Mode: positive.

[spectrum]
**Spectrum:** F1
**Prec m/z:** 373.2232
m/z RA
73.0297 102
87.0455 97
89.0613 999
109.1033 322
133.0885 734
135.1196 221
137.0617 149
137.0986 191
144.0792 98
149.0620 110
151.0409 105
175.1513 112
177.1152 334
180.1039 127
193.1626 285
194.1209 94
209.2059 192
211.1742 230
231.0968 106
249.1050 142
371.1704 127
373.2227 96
Best ion formula, uncertain: C19H33O7+. Some main peaks are unassigned, so the spectrum may be mixed. Retention time: 215 s.

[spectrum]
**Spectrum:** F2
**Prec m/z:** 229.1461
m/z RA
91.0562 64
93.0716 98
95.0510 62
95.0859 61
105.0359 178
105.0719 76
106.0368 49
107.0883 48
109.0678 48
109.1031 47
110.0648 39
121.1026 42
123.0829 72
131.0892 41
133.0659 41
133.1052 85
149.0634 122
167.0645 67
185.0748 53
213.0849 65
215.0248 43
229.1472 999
By mass alone: 121.1026 C9H13+, 95.0859 C7H11+, 93.0716 C7H9+. No formula scored well. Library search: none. Retention time: 215 s.

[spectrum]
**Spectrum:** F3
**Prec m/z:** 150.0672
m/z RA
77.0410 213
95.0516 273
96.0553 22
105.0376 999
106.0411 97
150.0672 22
Ion C7H8N3O+, likely [M+H]+ of C7H7N3O; structure open. Some main peaks are unassigned, so the spectrum may be mixed. Retention time: 220 s.

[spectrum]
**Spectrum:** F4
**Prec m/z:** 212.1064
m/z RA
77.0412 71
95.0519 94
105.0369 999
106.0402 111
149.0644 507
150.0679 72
Candidate ion formulas, none certain: C6H18N3O3S+, score 0.55. If right, neutral C6H17N3O3S, [M+H]+. Under C6H18N3O3S+: main product ions: 105.0369 C4H9OS+, 77.0412 C3H9S+. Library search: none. Retention time: 222 s.

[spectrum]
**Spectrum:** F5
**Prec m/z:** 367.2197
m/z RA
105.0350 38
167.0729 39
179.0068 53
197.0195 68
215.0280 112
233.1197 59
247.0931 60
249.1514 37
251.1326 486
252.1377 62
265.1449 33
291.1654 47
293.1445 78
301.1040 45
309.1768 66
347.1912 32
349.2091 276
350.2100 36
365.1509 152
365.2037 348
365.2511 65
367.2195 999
Mass differences fit H2O to 349.2091. Candidate ion formulas, none certain: C19H31N2O5+, score 0.12. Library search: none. Retention time: 228 s.

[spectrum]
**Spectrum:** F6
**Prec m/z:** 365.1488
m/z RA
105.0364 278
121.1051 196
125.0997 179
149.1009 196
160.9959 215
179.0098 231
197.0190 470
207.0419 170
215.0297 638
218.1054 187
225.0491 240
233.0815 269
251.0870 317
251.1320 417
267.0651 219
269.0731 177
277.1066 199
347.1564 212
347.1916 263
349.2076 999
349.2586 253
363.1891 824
Best ion formula, uncertain: C19H22N2NaO4+. This ion alone may not settle the call. Retention time: 235 s.

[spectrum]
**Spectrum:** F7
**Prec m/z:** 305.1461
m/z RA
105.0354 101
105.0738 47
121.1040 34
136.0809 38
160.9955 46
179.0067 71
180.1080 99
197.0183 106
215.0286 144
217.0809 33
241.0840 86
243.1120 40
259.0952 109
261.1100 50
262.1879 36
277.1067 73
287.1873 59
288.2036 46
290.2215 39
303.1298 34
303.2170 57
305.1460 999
Ion formula C14H22N2NaO4+; adduct and structure open. This ion alone may not settle the call. Retention time: 238 s.

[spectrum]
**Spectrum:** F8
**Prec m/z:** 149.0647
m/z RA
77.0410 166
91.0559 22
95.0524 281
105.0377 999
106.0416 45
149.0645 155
Candidate ion formulas, none certain: C6H13O2S+, score 0.14. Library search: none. Retention time: 241 s.

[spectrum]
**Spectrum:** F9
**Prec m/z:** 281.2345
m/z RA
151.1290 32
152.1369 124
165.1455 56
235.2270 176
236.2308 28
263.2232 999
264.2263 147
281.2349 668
Mass differences fit H2O to 263.2232, CH2O2 to 235.2270. Candidate ion formulas, none certain: C15H29N4O+, score 0.11. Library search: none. Retention time: 246 s.

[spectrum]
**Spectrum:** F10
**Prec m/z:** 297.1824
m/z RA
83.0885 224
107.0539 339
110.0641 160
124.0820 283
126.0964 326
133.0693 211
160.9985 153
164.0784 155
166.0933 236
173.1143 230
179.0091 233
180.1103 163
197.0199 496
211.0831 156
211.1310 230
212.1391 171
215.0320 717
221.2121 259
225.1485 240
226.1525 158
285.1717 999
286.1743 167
Best ion formula, uncertain: C15H25N2O4+. This scan alone may not settle the call. Some main peaks are unassigned, so the spectrum may be mixed. Retention time: 246 s.

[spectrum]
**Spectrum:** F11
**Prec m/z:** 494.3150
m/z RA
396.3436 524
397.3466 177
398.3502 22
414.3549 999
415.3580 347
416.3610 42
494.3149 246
Candidate ion formulas, none certain: C24H50NO5P2+, score 0.11. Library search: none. Retention time: 249 s.

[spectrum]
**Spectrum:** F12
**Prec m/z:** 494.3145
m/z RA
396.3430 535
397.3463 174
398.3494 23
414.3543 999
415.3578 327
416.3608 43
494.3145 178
Candidate ion formulas, none certain: C24H50NO5P2+, score 0.10. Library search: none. Retention time: 250 s.

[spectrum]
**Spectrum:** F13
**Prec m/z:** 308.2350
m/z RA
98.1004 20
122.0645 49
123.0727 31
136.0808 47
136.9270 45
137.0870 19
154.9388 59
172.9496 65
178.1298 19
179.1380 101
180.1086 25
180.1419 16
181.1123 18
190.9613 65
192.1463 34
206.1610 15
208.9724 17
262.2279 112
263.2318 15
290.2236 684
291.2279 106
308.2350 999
Mass differences fit H2O to 290.2236, CH2O2 to 262.2279. Candidate ion formulas, none certain: C17H30N3O2+, score 0.31. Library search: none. Retention time: 251 s.

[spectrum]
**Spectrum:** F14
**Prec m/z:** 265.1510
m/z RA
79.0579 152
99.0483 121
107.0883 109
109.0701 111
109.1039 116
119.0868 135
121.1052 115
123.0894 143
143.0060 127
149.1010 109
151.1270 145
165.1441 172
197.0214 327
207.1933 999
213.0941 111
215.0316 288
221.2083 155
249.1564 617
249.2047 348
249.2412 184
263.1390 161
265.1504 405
No formula scored well. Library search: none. Retention time: 256 s.

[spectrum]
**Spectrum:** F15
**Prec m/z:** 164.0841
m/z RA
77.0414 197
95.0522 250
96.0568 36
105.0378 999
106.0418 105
Candidate ion formulas, none certain: C5H14N3OS+, score 0.10. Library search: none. Retention time: 265 s.

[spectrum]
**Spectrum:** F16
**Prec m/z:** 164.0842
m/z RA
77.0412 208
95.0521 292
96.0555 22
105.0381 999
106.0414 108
Candidate ion formulas, none certain: C5H14N3OS+, score 0.09. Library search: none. Retention time: 271 s.

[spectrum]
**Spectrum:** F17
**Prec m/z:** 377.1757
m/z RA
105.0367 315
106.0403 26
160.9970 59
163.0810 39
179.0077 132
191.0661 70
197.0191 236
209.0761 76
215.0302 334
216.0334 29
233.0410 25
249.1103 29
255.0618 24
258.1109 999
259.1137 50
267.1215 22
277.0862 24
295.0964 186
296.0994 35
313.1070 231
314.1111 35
Candidate ion formulas, none certain: C16H29N2O6S+, score 0.09. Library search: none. Retention time: 272 s.

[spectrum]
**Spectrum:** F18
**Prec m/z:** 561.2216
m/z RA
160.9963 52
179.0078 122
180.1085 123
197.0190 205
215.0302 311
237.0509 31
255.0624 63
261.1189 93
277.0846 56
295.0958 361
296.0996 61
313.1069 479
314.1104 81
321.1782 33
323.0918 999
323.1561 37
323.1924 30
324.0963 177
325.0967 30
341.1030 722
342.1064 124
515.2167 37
Candidate ion formulas, none certain: C31H33N2O8+, score 0.12. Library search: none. Retention time: 274 s.

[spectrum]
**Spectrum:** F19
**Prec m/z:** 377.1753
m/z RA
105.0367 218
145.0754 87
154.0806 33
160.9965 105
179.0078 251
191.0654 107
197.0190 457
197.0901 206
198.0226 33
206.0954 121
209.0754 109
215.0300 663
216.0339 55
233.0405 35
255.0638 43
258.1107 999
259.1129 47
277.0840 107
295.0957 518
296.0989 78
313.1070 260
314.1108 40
Candidate ion formulas, none certain: C16H29N2O6S+, score 0.15. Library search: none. Retention time: 276 s.

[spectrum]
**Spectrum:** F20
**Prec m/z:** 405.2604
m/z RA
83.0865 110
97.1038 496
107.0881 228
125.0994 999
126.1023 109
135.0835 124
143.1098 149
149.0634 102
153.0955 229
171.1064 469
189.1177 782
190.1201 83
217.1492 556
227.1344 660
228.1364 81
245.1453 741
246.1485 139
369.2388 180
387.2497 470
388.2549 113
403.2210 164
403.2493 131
Best ion formula, uncertain: C24H37O5+. This scan alone may not settle the call. Some main peaks are unassigned, so the spectrum may be mixed. Retention time: 279 s.

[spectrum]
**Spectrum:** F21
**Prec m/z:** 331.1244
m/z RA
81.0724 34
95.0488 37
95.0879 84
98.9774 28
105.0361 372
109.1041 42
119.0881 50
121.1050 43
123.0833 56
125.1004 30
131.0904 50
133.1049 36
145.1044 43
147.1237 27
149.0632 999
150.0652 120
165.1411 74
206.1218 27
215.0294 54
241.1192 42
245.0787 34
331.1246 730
Candidate ion formulas, none certain: C16H19N4O2S+, score 0.08. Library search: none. Retention time: 284 s.

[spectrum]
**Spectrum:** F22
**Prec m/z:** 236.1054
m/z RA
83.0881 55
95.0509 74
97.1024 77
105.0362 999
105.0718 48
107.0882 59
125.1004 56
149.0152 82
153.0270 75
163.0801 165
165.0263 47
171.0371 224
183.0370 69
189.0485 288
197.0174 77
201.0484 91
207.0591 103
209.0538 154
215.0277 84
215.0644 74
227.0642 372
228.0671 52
By mass alone: 97.1024 C7H13+, 95.0509 C6H7O+. No formula scored well. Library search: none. Retention time: 286 s.

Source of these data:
Organism or sample type: Homo sapiens
MS platform: impact
Sample metadata: material: Stool; method: C18 RP-UHPLC, positive mode, Bruker Maxis Impact
Title: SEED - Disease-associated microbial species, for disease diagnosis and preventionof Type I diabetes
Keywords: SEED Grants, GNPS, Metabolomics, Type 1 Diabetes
